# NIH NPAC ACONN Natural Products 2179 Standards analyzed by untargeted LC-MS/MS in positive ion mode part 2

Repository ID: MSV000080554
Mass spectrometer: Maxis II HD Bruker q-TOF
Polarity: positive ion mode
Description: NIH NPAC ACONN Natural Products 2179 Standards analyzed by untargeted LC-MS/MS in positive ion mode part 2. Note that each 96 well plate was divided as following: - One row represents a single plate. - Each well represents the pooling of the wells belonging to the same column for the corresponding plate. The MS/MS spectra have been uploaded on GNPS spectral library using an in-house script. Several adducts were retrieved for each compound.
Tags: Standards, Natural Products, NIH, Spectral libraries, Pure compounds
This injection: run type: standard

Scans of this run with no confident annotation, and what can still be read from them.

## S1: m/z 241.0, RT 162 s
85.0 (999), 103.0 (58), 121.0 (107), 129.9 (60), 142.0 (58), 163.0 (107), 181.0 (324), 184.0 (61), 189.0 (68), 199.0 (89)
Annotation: Likely inorganic or metal-containing ion. A better scan would help confirm this.

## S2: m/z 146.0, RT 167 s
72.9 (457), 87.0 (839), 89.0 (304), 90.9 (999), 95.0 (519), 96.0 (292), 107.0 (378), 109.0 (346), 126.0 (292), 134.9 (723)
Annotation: Likely inorganic or metal-containing ion. A better scan would help confirm this.

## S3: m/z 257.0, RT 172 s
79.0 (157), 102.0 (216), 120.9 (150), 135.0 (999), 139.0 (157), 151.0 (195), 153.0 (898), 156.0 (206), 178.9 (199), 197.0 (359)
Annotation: Likely inorganic or metal-containing ion. A better scan would help confirm this.

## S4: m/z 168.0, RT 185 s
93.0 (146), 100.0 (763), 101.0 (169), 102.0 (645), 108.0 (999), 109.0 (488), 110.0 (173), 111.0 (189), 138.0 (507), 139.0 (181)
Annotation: Probably not a sample metabolite as such: magnesium adduct ion, MgC5H8N2OS+.

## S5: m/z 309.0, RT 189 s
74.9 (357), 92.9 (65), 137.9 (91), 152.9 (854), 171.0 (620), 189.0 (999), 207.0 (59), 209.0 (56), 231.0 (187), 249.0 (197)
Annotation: Likely inorganic or metal-containing ion.

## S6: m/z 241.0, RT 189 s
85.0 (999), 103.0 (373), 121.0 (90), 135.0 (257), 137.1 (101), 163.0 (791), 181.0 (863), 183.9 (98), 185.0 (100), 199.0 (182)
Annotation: Likely inorganic or metal-containing ion.

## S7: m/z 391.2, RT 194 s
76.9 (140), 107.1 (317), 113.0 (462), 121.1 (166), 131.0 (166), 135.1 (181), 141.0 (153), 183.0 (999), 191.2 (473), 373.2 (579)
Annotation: Ion C22H31O6+, likely [M+H]+ of C22H30O6; structure open.
Possible structures for C22H30O6 [M+H]+ (probability): 0.13 COC(=O)c1cc(=O)c2c(o1)OC1(C)CCC3C(C)(C)C(O)CCC3(C)C1C2 (in silico); 0.87 other

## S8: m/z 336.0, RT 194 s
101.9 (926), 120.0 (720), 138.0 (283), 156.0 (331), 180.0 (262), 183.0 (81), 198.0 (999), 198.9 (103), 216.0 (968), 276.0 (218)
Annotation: Likely inorganic or metal-containing ion.

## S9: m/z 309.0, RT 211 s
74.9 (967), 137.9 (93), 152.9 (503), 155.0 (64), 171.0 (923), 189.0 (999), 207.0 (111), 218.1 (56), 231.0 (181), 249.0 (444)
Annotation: Likely inorganic or metal-containing ion.

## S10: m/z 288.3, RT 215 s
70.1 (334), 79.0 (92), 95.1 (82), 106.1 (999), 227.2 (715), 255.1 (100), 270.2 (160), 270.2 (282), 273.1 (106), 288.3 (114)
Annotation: [M+H]+ of C16H33NO3; probably Lauryl diethanolamide, CCCCCCCCCCCC(=O)N(CCO)CCO or a near isomer.
Possible structures for C16H33NO3 [M+H]+ (probability): 0.82 Lauryl diethanolamide, CCCCCCCCCCCC(=O)N(CCO)CCO; 0.18 other

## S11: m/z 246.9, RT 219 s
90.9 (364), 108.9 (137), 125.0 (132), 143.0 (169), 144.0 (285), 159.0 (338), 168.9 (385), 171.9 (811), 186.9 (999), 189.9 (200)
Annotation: Likely inorganic or metal-containing ion.

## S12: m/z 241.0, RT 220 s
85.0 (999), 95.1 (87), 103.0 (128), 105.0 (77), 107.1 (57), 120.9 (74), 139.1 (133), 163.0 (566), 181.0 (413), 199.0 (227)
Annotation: Likely inorganic or metal-containing ion.

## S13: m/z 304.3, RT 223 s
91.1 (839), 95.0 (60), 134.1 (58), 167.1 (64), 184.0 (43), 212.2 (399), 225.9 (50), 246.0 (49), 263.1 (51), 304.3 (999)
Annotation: [M]+ of C21H38N; a weak lead is Benzododecinium, CCCCCCCCCCCC[N+](C)(C)Cc1ccccc1 or something close to it.
Possible structures for C21H38N [M]+ (probability): 0.64 Benzododecinium, CCCCCCCCCCCC[N+](C)(C)Cc1ccccc1; 0.36 other

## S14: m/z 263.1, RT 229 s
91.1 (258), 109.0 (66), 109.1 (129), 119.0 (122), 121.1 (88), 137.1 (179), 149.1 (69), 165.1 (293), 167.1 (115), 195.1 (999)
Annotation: [M+H]+ of C15H18O4; probably 3-Deoxyzinnolide, COc1c(C)c(OCC=C(C)C)cc2c1COC2=O or a near isomer. Likely class: Isocoumarans.
Possible structures for C15H18O4 [M+H]+ (probability): 0.49 3-Deoxyzinnolide, COc1c(C)c(OCC=C(C)C)cc2c1COC2=O; 0.08 CC(C)=CCOc1c(C)c(O)c2c(c1C)COC2=O (in silico); 0.06 5-(3',3'-dimethylallyloxy)-7-methoxy-6-methylphthalide, COc1c(C)c(OCC=C(C)C)cc2c1C(=O)OC2; 0.37 other

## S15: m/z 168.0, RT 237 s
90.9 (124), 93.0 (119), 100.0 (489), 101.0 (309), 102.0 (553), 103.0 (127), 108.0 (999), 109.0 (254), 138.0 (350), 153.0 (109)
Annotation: Probably not a sample metabolite as such: magnesium adduct ion, MgC5H8N2OS+.

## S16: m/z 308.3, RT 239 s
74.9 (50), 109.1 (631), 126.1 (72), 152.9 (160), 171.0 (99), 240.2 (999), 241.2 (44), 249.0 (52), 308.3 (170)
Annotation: Ion C18H34N3O+, likely [M+H]+ of C18H33N3O; structure open.
Possible structures for C18H33N3O [M+H]+ (probability): 0.16 CCCCCCCCCCCC(=O)NCCCn1cccn1 (in silico); 0.84 other

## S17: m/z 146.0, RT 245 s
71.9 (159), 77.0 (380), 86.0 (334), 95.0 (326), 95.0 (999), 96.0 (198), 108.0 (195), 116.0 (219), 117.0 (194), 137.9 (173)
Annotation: Likely inorganic or metal-containing ion. A better scan would help confirm this.

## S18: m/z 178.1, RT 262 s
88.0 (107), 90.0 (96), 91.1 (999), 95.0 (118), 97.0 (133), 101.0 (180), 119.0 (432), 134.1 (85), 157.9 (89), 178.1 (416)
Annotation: Tentative composition C11H16NO+. A better scan would help confirm this.
Possible structures for C11H16NO [M]+ (probability): 0.31 (2-formylphenyl)methyl-trimethylazanium, C[N+](C)(C)Cc1ccccc1C=O; 0.20 (4-formylphenyl)methyl-trimethylazanium, C[N+](C)(C)Cc1ccc(C=O)cc1; 0.04 trimethyl-(2-oxo-1-phenylethyl)azanium, C[N+](C)(C)C(C=O)c1ccccc1; 0.04 trimethyl(phenacyl)azanium, C[N+](C)(C)CC(=O)c1ccccc1; 0.41 other

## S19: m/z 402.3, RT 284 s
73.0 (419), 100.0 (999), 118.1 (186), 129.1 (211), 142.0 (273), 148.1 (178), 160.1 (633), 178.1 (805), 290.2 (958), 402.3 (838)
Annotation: [M+H]+ of C22H43NO5; best candidate, uncertain: CCCCC(CC)COC(=O)CCN(O)CCC(=O)OCC(CC)CCCC.
Possible structures for C22H43NO5 [M+H]+ (probability): 0.63 CCCCC(CC)COC(=O)CCN(O)CCC(=O)OCC(CC)CCCC; 0.37 other

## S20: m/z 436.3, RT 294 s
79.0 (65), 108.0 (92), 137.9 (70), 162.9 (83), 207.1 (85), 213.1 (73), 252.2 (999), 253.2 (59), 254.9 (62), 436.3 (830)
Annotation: Ion C23H43NNaO5+, likely [M+Na]+ of C23H43NO5; structure open. Another ion of the same compound would help confirm this.

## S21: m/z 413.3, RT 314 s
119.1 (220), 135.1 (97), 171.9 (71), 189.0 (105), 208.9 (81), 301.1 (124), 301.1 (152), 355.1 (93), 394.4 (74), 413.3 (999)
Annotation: Ion formula C24H38NaO4+; adduct and structure open. A better scan would help confirm this.

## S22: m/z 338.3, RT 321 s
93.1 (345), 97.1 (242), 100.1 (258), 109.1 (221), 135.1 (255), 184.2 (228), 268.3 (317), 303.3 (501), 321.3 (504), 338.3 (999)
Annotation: Likely the lipid FA 22:1 amide (C22H43NO, [M+H]+).

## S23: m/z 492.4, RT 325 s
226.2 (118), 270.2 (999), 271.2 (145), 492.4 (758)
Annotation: [M+Na]+ of C28H55NO4; a weak lead is 2-[dodecanoyl(2-hydroxyethyl)amino]ethyl dodecanoate, CCCCCCCCCCCC(=O)OCCN(CCO)C(=O)CCCCCCCCCCC or something close to it.
Possible structures for C28H55NO4 [M+Na]+ (probability): 0.53 2-[dodecanoyl(2-hydroxyethyl)amino]ethyl dodecanoate, CCCCCCCCCCCC(=O)OCCN(CCO)C(=O)CCCCCCCCCCC; 0.47 other

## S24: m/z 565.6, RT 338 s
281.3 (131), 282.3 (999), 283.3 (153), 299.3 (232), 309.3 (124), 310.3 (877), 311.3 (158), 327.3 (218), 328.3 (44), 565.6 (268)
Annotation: [M+H]+ of C36H72N2O2; probably N-[2-(hexadecanoylamino)ethyl]octadecanamide, CCCCCCCCCCCCCCCCCC(=O)NCCNC(=O)CCCCCCCCCCCCCCC or a near isomer.
Possible structures for C36H72N2O2 [M+H]+ (probability): 0.73 N-[2-(hexadecanoylamino)ethyl]octadecanamide, CCCCCCCCCCCCCCCCCC(=O)NCCNC(=O)CCCCCCCCCCCCCCC; 0.27 other

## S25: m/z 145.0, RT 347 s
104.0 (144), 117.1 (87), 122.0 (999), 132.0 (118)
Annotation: Probably not a sample metabolite as such: chromium adduct ion, CrC2H7NO3+. A better scan would help confirm this.

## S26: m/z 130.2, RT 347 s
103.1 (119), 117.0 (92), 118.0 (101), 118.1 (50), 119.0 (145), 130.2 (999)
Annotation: Tentative composition C8H20N+.

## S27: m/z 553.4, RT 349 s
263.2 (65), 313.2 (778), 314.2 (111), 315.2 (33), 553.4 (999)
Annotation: Ion C30H58NaO5S+, likely [M+Na]+ of C30H58O5S; structure open.
Possible structures for C30H58O5S [M+Na]+ (probability): 0.37 Didodecyl 3,3'-sulphinylbispropionate, CCCCCCCCCCCCOC(=O)CC[S+]([O-])CCC(=O)OCCCCCCCCCCCC; 0.63 other

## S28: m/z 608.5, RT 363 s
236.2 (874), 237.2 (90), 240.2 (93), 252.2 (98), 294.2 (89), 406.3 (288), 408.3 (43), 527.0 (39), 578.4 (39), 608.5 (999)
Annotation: Tentative composition C35H62NO7+. A better scan would help confirm this.

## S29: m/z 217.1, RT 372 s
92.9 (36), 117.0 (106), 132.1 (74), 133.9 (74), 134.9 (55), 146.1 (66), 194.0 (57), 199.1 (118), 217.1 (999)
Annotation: Likely inorganic or metal-containing ion. A better scan would help confirm this.

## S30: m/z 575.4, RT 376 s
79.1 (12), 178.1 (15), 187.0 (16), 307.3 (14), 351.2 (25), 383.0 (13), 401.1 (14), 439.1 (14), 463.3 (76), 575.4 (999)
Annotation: Tentative composition C33H60NaO6+. A better scan would help confirm this.

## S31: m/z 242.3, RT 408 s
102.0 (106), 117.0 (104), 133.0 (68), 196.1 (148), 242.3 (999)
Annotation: Tentative composition C16H36N+.

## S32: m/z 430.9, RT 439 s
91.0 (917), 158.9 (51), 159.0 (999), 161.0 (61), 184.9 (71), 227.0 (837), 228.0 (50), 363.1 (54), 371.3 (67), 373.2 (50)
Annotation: Likely inorganic or metal-containing ion. A better scan would help confirm this.

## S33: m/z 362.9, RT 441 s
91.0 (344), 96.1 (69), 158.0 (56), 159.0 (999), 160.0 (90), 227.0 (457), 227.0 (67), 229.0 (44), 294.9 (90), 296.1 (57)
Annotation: Likely inorganic or metal-containing ion.

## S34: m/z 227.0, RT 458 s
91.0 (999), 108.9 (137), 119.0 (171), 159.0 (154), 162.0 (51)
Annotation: Probably not a sample metabolite as such: salt cluster ion, C3HO4F3Na3+. A better scan would help confirm this.
